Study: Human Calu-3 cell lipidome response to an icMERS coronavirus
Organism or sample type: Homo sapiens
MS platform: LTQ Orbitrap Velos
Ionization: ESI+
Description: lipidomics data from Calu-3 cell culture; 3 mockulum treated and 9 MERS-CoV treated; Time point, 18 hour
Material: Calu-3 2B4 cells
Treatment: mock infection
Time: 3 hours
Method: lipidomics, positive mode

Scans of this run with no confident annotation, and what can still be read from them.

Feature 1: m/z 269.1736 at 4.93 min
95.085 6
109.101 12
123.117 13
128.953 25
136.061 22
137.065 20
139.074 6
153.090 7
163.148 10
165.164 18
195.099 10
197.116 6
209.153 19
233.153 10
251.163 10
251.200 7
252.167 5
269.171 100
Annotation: Neutral losses: H2O to 251.163, 2 H2O to 233.153, C2H4O2 to 209.153, C6H10O4 to 123.117. Fragments with one fitting formula: 165.164 C12H21+, 163.148 C12H19+, 136.061 C5H6N5+, 123.117 C9H15+, 109.101 C8H13+, 95.085 C7H11+. Formula: undetermined. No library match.

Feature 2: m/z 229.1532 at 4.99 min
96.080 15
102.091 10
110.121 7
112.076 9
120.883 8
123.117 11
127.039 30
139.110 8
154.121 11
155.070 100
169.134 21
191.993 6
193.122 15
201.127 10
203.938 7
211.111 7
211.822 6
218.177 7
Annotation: Composition C11H21N2O3+; not identified further. A better scan would help confirm this. (p = 0.91).
Peak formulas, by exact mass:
- 169.134 C9H17N2O+ (loss of C2H4O2)
- 155.070 C8H11O3+ (loss of C3H10N2)
- 127.039 C6H7O3+
- 123.117 C9H15+
- 112.076 C6H10NO+
- 102.091 C5H12NO+
- 96.080 C6H10N+

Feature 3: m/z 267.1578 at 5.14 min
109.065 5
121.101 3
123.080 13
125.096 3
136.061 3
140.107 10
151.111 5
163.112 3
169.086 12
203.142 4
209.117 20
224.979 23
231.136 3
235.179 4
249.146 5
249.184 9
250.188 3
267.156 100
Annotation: Neutral losses: CH2O2 + H2O to 203.142, C6H10O4 to 121.101. Fragments with one fitting formula: 163.112 C11H15O+, 125.096 C8H13O+, 123.080 C8H11O+, 121.101 C9H13+, 109.065 C7H9O+. Formula: undetermined. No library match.

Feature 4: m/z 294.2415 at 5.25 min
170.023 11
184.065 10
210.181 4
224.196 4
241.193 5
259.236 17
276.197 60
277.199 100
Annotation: Ion formula probably C18H32NO2+. Some main peaks are unassigned, so the spectrum may be mixed.

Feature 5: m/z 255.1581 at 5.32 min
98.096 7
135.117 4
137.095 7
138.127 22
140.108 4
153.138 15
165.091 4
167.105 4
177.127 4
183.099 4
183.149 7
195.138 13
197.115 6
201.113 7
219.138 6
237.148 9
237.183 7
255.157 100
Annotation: Ion formula probably C14H23O4+. A better scan would help confirm this.

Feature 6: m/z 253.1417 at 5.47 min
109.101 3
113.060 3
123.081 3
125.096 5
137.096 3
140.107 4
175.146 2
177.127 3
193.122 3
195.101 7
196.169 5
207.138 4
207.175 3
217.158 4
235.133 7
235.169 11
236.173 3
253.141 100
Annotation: Neutral losses: H2O to 235.133, CH2O2 to 207.138, C2H4O2 to 193.122. Fragments with one fitting formula: 137.096 C9H13O+, 125.096 C8H13O+, 123.081 C8H11O+, 113.060 C6H9O2+, 109.101 C8H13+. Formula: undetermined. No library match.

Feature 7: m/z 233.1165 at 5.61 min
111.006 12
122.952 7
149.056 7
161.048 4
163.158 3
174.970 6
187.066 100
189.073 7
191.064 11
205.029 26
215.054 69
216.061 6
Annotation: Composition C14H17O3+; not identified further. A better scan would help confirm this. Some main peaks are unassigned, so the spectrum may be mixed.

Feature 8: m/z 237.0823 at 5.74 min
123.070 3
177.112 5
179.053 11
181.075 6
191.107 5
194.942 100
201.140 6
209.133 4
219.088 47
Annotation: Reads as calcium adduct ion (CaC8H21O3S+). A better scan would help confirm this. (p = 0.91)

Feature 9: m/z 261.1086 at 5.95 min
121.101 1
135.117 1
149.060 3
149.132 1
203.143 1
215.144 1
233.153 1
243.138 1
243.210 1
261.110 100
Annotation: Ion formula probably C13H18NaO4+. Another ion of the same compound would help confirm this. (p = 0.87).
Peak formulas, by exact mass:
- 261.110 C13H18NaO4+ (precursor)
- 149.132 C11H17+
- 149.060 C9H9O2+
- 135.117 C10H15+
- 121.101 C9H13+

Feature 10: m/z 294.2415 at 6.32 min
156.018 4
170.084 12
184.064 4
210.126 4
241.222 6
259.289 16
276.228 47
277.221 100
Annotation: Ion formula probably C18H32NO2+. Some main peaks are unassigned, so the spectrum may be mixed.

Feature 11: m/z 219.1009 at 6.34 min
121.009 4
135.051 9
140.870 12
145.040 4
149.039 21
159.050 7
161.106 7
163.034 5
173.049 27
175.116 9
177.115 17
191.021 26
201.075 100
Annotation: Composition C13H15O3+; not identified further. A better scan would help confirm this. Some main peaks are unassigned, so the spectrum may be mixed.

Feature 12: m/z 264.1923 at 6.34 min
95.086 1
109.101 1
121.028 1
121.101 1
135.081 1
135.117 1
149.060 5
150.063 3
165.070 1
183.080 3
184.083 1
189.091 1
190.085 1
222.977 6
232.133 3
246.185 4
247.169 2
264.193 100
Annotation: Fragments with one fitting formula: 109.101 C8H13+, 95.086 C7H11+. Formula: undetermined. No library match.

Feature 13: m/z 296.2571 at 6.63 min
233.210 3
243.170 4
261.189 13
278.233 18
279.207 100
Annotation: Composition C18H34NO2+; not identified further. A better scan would help confirm this. Some main peaks are unassigned, so the spectrum may be mixed.

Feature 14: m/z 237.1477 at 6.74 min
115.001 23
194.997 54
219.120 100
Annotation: Composition C14H21O3+; not identified further. A better scan would help confirm this. Some main peaks are unassigned, so the spectrum may be mixed.

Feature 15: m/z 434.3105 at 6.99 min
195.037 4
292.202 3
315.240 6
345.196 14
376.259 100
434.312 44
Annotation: Likely formula C23H39N5O3 ([M+H]+, ion C23H40N5O3+). A better scan would help confirm this. (p = 0.71).
Peak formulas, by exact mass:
- 434.312 C23H40N5O3+ (precursor)
- 376.259 C21H34N3O3+ (loss of C2H6N2)

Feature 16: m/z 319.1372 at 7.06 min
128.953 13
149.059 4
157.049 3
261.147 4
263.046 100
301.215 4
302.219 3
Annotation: Ion formula probably C14H23O8+. Another ion of the same compound would help confirm this.

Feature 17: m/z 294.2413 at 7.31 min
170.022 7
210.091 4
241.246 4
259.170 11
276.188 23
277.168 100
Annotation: Composition C18H32NO2+; not identified further. A better scan would help confirm this. Some main peaks are unassigned, so the spectrum may be mixed.

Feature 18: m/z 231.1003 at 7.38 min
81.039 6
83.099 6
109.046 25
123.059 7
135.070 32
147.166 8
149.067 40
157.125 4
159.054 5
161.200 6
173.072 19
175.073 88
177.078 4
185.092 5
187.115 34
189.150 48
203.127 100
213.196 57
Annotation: Composition C14H15O3+; not identified further. A better scan would help confirm this. Some main peaks are unassigned, so the spectrum may be mixed.

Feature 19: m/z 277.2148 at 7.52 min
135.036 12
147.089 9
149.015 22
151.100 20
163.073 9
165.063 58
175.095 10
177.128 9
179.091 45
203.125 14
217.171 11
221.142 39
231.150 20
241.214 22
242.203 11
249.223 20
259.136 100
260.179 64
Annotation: Composition C18H29O2+; not identified further. A better scan would help confirm this. Some main peaks are unassigned, so the spectrum may be mixed.

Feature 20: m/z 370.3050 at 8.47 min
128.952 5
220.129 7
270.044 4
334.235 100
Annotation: Ion formula probably C20H40N3O3+. A better scan would help confirm this. Some main peaks are unassigned, so the spectrum may be mixed.

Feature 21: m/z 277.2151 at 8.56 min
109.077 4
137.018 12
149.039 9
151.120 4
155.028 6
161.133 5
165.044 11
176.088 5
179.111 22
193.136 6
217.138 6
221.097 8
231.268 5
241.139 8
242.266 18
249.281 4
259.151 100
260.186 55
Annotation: Composition C18H29O2+; not identified further. A better scan would help confirm this. Some main peaks are unassigned, so the spectrum may be mixed.

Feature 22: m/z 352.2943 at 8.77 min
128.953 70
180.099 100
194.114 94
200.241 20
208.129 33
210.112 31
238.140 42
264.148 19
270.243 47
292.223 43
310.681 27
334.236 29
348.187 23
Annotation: Ion formula probably C20H38N3O2+. A better scan would help confirm this.

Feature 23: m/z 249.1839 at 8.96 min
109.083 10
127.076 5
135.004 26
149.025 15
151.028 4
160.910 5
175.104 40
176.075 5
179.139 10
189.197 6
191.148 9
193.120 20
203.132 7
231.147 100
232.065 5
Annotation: Composition C16H25O2+; not identified further. A better scan would help confirm this. Some main peaks are unassigned, so the spectrum may be mixed.

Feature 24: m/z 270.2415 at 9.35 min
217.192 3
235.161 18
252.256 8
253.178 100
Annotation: Composition C16H32NO2+; not identified further. Some main peaks are unassigned, so the spectrum may be mixed.

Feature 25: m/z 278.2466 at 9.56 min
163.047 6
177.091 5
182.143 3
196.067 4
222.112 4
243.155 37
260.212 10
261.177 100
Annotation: Composition C18H32NO+; not identified further. A better scan would help confirm this. Some main peaks are unassigned, so the spectrum may be mixed.
